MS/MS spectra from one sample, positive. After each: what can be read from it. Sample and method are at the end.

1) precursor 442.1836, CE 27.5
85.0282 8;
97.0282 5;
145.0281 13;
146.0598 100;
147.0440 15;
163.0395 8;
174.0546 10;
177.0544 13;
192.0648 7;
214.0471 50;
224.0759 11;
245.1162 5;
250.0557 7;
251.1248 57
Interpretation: By mass alone: 85.0282 C4H5O2+. Formula candidates: C22H29NNaO7+ 0.28. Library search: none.

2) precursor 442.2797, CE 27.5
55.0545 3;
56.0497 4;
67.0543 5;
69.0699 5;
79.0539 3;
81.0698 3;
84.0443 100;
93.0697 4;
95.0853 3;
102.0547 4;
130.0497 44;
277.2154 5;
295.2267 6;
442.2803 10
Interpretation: Likely formula C23H39NO7 ([M+H]+, ion C23H40NO7+). Likely class: Carboxylic acids and derivatives.
Peak assignments: 56.0497 C3H6N+; 67.0543 C5H7+; 69.0699 C5H9+; 84.0443 C4H6NO+; 130.0497 C5H8NO3+; 277.2154 C18H29O2+; 295.2267 C18H31O3+; 442.2803 precursor

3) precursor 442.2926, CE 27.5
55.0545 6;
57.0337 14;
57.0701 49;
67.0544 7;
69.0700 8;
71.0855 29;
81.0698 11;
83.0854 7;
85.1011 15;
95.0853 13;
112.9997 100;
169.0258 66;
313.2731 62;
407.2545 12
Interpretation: [M+NH4]+ of C20H41O7P; a weak lead is CCCCCCCCCCCCCCCC(=O)OCC(O)COP(=O)(O)OC or something close to it. Likely class: Glycerophospholipids.
Ranked candidates for C20H41O7P [M+NH4]+: CCCCCCCCCCCCCCCC(=O)OCC(O)COP(=O)(O)OC: 0.52; CCCCCCCCCCCCCCCC(=O)OC(CO)COP(=O)(O)OC (in silico): 0.03; none of these: 0.45
Peak assignments: 55.0545 C4H7+; 57.0337 C3H5O+; 57.0701 C4H9+; 67.0544 C5H7+; 69.0700 C5H9+; 71.0855 C5H11+; 81.0698 C6H9+; 83.0854 C6H11+; 85.1011 C6H13+; 95.0853 C7H11+; 112.9997 CH6O4P+; 169.0258 C4H10O5P+; 313.2731 C19H37O3+; 407.2545 C20H40O6P+ (H2O + NH3 lost)

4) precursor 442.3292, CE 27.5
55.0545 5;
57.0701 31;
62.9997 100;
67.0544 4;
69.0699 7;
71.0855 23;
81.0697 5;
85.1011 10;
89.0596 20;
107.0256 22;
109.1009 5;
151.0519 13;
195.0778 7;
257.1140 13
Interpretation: Formula candidates: C21H49NO6P+ 0.80. If C21H49NO6P+: fragment formulas: 257.1140 C9H22O6P+, 195.0778 C7H16O4P+, 151.0519 C5H12O3P+, 109.1009 C8H13+, 85.1011 C6H13+, 81.0697 C6H9+, 71.0855 C5H11+, 69.0699 C5H9+, 67.0544 C5H7+, 57.0701 C4H9+, 55.0545 C4H7+. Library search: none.

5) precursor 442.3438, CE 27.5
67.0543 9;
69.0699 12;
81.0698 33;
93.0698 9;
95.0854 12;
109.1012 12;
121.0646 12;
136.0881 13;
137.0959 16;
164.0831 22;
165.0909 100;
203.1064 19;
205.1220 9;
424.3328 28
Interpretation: Neutral losses: H2O to 424.3328. Formula candidates: C27H44N3O2+ 0.55. If right, neutral C27H43N3O2, [M+H]+. If C27H44N3O2+: fragment formulas: 424.3328 C27H42N3O+, 205.1220 C13H17O2+, 203.1064 C13H15O2+, 165.0909 C10H13O2+, 137.0959 C9H13O+, 121.0646 C8H9O+, 109.1012 C8H13+, 95.0854 C7H11+, 93.0698 C7H9+, 81.0698 C6H9+, 69.0699 C5H9+, 67.0543 C5H7+. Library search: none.

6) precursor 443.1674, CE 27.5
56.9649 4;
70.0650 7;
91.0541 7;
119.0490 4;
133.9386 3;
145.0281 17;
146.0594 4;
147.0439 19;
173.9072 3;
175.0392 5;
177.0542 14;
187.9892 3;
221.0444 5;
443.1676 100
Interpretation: By mass alone: 146.0594 C9H8NO+, 91.0541 C7H7+, 70.0650 C4H8N+. Possible markers: 91.0541 (benzyl or tropylium), 70.0650 (proline immonium). No formula scored well. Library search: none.

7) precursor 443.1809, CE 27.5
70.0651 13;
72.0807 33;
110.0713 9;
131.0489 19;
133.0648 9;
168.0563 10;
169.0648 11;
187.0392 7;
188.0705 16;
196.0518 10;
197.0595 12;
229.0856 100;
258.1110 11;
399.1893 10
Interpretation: Reads as calcium adduct ion (CaC17H31N4O7+).

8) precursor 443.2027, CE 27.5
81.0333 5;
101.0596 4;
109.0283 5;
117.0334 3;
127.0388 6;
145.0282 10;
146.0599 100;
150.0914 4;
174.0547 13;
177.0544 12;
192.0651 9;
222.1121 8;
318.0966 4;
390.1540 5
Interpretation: By mass alone: 127.0388 C6H7O3+. Formula candidates: C20H31N2O9+ 0.43. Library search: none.

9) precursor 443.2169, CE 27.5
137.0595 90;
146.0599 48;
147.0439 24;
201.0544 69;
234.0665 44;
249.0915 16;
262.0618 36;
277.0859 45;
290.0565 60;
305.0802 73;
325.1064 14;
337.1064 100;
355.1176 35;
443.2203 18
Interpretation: Ion formula probably C24H31N2O6+.
Peak assignments: 137.0595 C8H9O2+; 146.0599 C9H8NO+; 147.0439 C9H7O2+; 201.0544 C12H9O3+; 234.0665 C16H10O2+•; 249.0915 C17H13O2+; 325.1064 C19H17O5+; 355.1176 C20H19O6+ (C4H12N2 lost); 443.2203 precursor

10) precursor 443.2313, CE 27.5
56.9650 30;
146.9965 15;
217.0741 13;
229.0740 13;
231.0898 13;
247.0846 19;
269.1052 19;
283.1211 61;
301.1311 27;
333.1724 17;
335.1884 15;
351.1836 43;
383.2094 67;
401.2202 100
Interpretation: Neutral losses: C2H2O to 401.2202, C2H4O2 to 383.2094. No formula scored well. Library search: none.

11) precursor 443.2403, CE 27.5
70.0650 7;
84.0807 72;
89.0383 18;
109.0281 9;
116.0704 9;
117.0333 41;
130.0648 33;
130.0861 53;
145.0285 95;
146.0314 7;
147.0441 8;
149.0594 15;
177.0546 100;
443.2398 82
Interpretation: By mass alone: 130.0861 C6H12NO2+, 130.0648 C9H8N+, 116.0704 C5H10NO2+, 109.0281 C6H5O2+, 89.0383 C7H5+, 84.0807 C5H10N+, 70.0650 C4H8N+. Possible markers: 130.0648 (indole methylene), 84.0807 (lysine or pipecolate immonium). No formula scored well. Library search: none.

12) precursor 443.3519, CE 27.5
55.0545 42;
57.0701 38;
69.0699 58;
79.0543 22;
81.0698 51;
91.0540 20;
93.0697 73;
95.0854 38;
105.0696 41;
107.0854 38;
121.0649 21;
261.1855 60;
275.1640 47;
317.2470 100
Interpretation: By mass alone: 121.0649 C8H9O+, 107.0854 C8H11+, 105.0696 C8H9+, 95.0854 C7H11+, 93.0697 C7H9+, 91.0540 C7H7+, 81.0698 C6H9+, 79.0543 C6H7+, 69.0699 C5H9+, 57.0701 C4H9+, 55.0545 C4H7+. Possible markers: 91.0540 (benzyl or tropylium). No formula scored well. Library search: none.

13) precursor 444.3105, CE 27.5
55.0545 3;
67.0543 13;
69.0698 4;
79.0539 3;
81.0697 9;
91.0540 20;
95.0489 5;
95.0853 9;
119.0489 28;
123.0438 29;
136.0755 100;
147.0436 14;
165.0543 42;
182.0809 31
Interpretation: Tentatively the lipid FA 18:2 amide of tyrosine (C27H41NO4, [M+H]+).
Peak assignments: 67.0543 C5H7+; 69.0698 C5H9+; 81.0697 C6H9+; 91.0540 C7H7+; 95.0489 C6H7O+; 95.0853 C7H11+; 119.0489 C8H7O+; 123.0438 C7H7O2+; 136.0755 C8H10NO+; 147.0436 C9H7O2+; 165.0543 C9H9O3+; 182.0809 C9H12NO3+

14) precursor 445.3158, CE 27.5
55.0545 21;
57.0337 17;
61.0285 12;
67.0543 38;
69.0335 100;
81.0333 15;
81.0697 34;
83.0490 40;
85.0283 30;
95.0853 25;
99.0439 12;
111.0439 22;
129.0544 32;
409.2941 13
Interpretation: Tentatively the lipid FA 18:2 ester of mannitol (C24H44O7, [M+H]+).
Peak assignments: 55.0545 C4H7+; 57.0337 C3H5O+; 61.0285 C2H5O2+; 67.0543 C5H7+; 69.0335 C4H5O+; 81.0333 C5H5O+; 81.0697 C6H9+; 83.0490 C5H7O+; 85.0283 C4H5O2+; 95.0853 C7H11+; 99.0439 C5H7O2+; 111.0439 C6H7O2+; 129.0544 C6H9O3+; 409.2941 C24H41O5+ (2 H2O lost)

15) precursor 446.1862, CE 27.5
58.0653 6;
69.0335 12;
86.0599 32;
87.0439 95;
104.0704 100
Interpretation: Formula candidates: C16H32NO13+ 0.79; C29H24N3O2+ 0.18. If C16H32NO13+: main product ions: 87.0439 C4H7O2+, 69.0335 C4H5O+. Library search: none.

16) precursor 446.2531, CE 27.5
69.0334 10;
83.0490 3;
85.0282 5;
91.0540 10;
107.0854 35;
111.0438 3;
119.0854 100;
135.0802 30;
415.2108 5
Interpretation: Likely formula C25H32O6 ([M+NH4]+, ion C25H36NO6+).
Ranked candidates for C25H32O6 [M+NH4]+: Cc1ccc(C2OC(C(O)CO)C3OC(c4ccc(C)c(C)c4)OC(C)C3O2)cc1C: 0.13; Cc1ccc(C2OC3COC(c4ccc(C(C)C)cc4)OC3C(C(O)CO)O2)cc1C: 0.09; Cc1ccc(C2OCC3OC(c4ccc(C(C)C)cc4)OC(C(O)CO)C3O2)cc1C: 0.05; none of these: 0.73
Peak assignments: 69.0334 C4H5O+; 85.0282 C4H5O2+; 91.0540 C7H7+; 107.0854 C8H11+; 119.0854 C9H11+; 135.0802 C9H11O+; 415.2108 C24H31O6+ (CH5N lost)

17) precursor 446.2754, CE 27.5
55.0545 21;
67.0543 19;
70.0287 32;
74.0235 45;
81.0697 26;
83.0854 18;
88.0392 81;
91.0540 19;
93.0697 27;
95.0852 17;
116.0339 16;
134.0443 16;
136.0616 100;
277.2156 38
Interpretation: By mass alone: 136.0616 C5H6N5+, 116.0339 C4H6NO3+, 95.0852 C7H11+, 93.0697 C7H9+, 91.0540 C7H7+, 88.0392 C3H6NO2+, 83.0854 C6H11+, 81.0697 C6H9+, 74.0235 C2H4NO2+, 70.0287 C3H4NO+, 67.0543 C5H7+, 55.0545 C4H7+. Possible markers: 136.0616 (protonated adenine), 91.0540 (benzyl or tropylium). No formula scored well. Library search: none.

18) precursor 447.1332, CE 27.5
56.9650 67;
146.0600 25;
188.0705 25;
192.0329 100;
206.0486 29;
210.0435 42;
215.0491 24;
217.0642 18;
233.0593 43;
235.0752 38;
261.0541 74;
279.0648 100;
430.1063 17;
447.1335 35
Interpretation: Neutral losses: NH3 to 430.1063. No formula scored well. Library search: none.

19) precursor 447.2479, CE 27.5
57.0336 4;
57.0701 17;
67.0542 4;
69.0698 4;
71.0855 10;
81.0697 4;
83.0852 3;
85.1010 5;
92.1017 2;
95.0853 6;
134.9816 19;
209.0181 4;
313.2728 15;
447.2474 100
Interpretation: [M+Na]+ of C20H41O7P; a weak lead is CCCCCCCCCCCCCCCC(=O)OCC(O)COP(=O)(O)OC or something close to it. Likely class: Glycerophospholipids.
Ranked candidates for C20H41O7P [M+Na]+: CCCCCCCCCCCCCCCC(=O)OCC(O)COP(=O)(O)OC: 0.51; CCCCCCCCCCCCCCCC(=O)OC(CO)COP(=O)(O)OC (in silico): 0.05; none of these: 0.44
Peak assignments: 57.0336 C3H5O+; 57.0701 C4H9+; 67.0542 C5H7+; 69.0698 C5H9+; 71.0855 C5H11+; 81.0697 C6H9+; 83.0852 C6H11+; 85.1010 C6H13+; 95.0853 C7H11+; 134.9816 CH5NaO4P+; 209.0181 C4H11NaO6P+; 313.2728 C19H37O3+; 447.2474 precursor

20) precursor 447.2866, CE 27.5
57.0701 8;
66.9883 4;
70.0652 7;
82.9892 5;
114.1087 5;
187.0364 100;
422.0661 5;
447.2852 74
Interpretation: By mass alone: 70.0652 C4H8N+, 57.0701 C4H9+. No formula scored well. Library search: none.

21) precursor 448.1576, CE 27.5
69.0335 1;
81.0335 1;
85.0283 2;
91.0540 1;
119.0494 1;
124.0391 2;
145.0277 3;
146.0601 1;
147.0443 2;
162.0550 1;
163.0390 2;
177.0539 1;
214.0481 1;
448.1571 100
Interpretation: By mass alone: 124.0391 C6H6NO2+, 91.0540 C7H7+, 85.0283 C4H5O2+, 81.0335 C5H5O+, 69.0335 C4H5O+. Possible markers: 91.0540 (benzyl or tropylium). No formula scored well. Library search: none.

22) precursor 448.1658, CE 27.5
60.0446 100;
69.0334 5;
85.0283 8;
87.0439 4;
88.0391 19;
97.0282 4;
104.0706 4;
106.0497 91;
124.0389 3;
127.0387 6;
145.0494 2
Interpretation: Formula candidates: C15H30NO14+ 0.84; C28H22N3O3+ 0.09. If C15H30NO14+: main product ions: 127.0387 C6H7O3+, 87.0439 C4H7O2+, 85.0283 C4H5O2+, 69.0334 C4H5O+. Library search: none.

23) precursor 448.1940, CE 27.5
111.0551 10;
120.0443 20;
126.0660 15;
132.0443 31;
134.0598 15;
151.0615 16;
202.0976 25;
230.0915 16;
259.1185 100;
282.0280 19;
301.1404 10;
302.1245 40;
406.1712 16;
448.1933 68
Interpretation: [M+H]+ of C19H25N7O6; a weak lead is NC1=NC2NCC(CNc3ccc(C(=O)NC(CCC(=O)O)C(=O)O)cc3)NC2C(=O)N1 or something close to it. Likely class: Carboxylic acids and derivatives.
Ranked candidates for C19H25N7O6 [M+H]+: NC1=NC2NCC(CNc3ccc(C(=O)NC(CCC(=O)O)C(=O)O)cc3)NC2C(=O)N1: 0.37; none of these: 0.63
Peak assignments: 111.0551 C5H7N2O+; 120.0443 C7H6NO+; 126.0660 C5H8N3O+; 132.0443 C8H6NO+; 134.0598 C8H8NO+; 151.0615 C6H7N4O+; 202.0976 C11H12N3O+; 230.0915 C12H12N3O2+; 259.1185 C13H15N4O2+; 301.1404 C14H17N6O2+; 302.1245 C14H16N5O3+; 406.1712 C18H24N5O6+ (CH2N2 lost); 448.1933 precursor

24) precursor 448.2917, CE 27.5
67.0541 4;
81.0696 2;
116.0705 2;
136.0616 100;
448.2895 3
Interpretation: Formula candidates: C23H38N5O4+ 0.76. If right, neutral C23H37N5O4, [M+H]+. If C23H38N5O4+: peaks explained: 136.0616 C5H6N5+, 67.0541 C5H7+. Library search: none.

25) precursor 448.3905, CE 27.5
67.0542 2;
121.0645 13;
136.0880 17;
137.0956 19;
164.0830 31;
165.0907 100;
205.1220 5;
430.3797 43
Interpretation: Neutral losses: H2O to 430.3797. Formula candidates: C27H50N3O2+ 0.75. If right, neutral C27H49N3O2, [M+H]+. If C27H50N3O2+: fragments: 430.3797 C27H48N3O+, 205.1220 C13H17O2+, 165.0907 C10H13O2+, 137.0956 C9H13O+, 121.0645 C8H9O+. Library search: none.

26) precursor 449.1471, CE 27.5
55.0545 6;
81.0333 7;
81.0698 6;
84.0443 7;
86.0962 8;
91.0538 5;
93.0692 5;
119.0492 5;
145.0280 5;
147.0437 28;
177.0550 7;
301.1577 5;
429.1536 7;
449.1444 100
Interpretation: Formula candidates: C21H26N2O7P+ 0.52; C26H22N2NaO4+ 0.11. If right, neutral C21H25N2O7P, [M+H]+. If C21H26N2O7P+: fragment formulas: 177.0550 C10H9O3+, 147.0437 C9H7O2+, 145.0280 C9H5O2+, 119.0492 C8H7O+, 93.0692 C7H9+, 91.0538 C7H7+, 86.0962 C5H12N+, 84.0443 C4H6NO+, 81.0698 C6H9+, 81.0333 C5H5O+, 55.0545 C4H7+. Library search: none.

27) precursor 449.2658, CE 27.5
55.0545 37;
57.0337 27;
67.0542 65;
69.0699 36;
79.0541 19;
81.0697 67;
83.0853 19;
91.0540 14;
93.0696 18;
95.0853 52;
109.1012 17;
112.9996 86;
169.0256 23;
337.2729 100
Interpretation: Likely formula C22H41O7P ([M+H]+, ion C22H42O7P+).
Ranked candidates for C22H41O7P [M+H]+: CCCCCC=CCC=CCCCCCCCC(=O)OCC(O)COP(=O)(O)OC: 0.50; CCCCCC=CCC=CCCCCCCCC(=O)OC(CO)COP(=O)(O)OC (in silico): 0.04; none of these: 0.46
Peak assignments: 55.0545 C4H7+; 57.0337 C3H5O+; 67.0542 C5H7+; 69.0699 C5H9+; 79.0541 C6H7+; 81.0697 C6H9+; 83.0853 C6H11+; 91.0540 C7H7+; 93.0696 C7H9+; 95.0853 C7H11+; 109.1012 C8H13+; 112.9996 CH6O4P+; 169.0256 C4H10O5P+; 337.2729 C21H37O3+

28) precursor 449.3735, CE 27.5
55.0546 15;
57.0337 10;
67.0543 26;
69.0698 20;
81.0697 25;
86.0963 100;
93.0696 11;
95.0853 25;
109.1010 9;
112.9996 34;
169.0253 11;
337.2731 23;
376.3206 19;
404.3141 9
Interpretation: Ion formula probably C27H49N2O3+.
Peak assignments: 55.0546 C4H7+; 57.0337 C3H5O+; 67.0543 C5H7+; 69.0698 C5H9+; 81.0697 C6H9+; 86.0963 C5H12N+; 93.0696 C7H9+; 95.0853 C7H11+; 109.1010 C8H13+; 337.2731 C21H37O3+; 376.3206 C24H42NO2+ (C3H7NO lost); 404.3141 C25H42NO3+ (C2H7N lost)

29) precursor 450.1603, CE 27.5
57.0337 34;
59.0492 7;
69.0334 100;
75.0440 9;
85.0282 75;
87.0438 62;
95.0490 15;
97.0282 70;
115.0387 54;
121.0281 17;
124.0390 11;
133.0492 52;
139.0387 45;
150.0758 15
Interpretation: [M+NH4]+ of C18H24O12; a weak lead is O=C(O)c1ccc(OC2OC(COC3OCC(O)(CO)C3O)C(O)C(O)C2O)cc1 or something close to it.
Ranked candidates for C18H24O12 [M+NH4]+: Apiosylglucosyl 4-hydroxybenzoate, O=C(OC1OC(COC2OCC(O)(CO)C2O)C(O)C(O)C1O)c1ccc(O)cc1: 0.24; O=C(O)c1ccc(OC2OC(COC3OCC(O)(CO)C3O)C(O)C(O)C2O)cc1: 0.10; O=C(O)c1ccc(OC2OC(CO)C(O)C(O)C2OC2OCC(O)(CO)C2O)cc1 (in silico): 0.05; none of these: 0.61
Peak assignments: 57.0337 C3H5O+; 59.0492 C3H7O+; 69.0334 C4H5O+; 75.0440 C3H7O2+; 85.0282 C4H5O2+; 87.0438 C4H7O2+; 95.0490 C6H7O+; 97.0282 C5H5O2+; 115.0387 C5H7O3+; 121.0281 C7H5O2+; 133.0492 C5H9O4+; 139.0387 C7H7O3+; 150.0758 C5H12NO4+

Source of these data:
Source given for the study: Zea mays
Mass spectrometer: Q Exactive
Project: Reference metabolome of Zea mays, several tissues, redundant spectra removed
